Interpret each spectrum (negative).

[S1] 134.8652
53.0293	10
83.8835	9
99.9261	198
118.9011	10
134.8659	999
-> Reads as inorganic or metal-containing ion. Estimated probability 0.65. The spectrum may be mixed. tR 13.5 min. CE 77.

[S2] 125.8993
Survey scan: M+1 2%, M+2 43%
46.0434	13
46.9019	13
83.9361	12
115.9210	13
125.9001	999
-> Reads as inorganic or metal-containing ion. Estimated probability 0.65. tR 10.4 min. CE 77.

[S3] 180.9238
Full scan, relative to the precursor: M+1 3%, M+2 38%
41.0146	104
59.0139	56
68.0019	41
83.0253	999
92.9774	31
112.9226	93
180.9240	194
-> No formula scored well. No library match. tR 9.7 min. CE 77.

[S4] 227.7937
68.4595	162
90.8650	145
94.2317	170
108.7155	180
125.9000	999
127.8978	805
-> Reads as inorganic or metal-containing ion. A better scan would help confirm this. Estimated probability 0.77. tR 9.8 min. CE 77.

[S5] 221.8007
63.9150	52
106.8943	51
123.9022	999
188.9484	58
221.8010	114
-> Reads as inorganic or metal-containing ion. Estimated probability 0.65. tR 16.1 min. CE 77.

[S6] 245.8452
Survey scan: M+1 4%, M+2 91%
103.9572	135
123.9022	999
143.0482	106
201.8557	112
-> Reads as inorganic or metal-containing ion. Estimated probability 0.80. tR 9.5 min. CE 77.

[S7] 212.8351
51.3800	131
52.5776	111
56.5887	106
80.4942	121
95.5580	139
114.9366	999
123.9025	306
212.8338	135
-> Reads as inorganic or metal-containing ion. A better scan would help confirm this. Estimated probability 0.78. tR 9.7 min. CE 77.

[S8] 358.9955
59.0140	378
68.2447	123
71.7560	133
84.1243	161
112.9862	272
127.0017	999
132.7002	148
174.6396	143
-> Reads as salt cluster ion (C8H9O8F3Na3-). Estimated probability 0.96. tR 9.1 min. CE 77.

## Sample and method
Acquired on: Thermo Orbitrap Exploris 240
Preparation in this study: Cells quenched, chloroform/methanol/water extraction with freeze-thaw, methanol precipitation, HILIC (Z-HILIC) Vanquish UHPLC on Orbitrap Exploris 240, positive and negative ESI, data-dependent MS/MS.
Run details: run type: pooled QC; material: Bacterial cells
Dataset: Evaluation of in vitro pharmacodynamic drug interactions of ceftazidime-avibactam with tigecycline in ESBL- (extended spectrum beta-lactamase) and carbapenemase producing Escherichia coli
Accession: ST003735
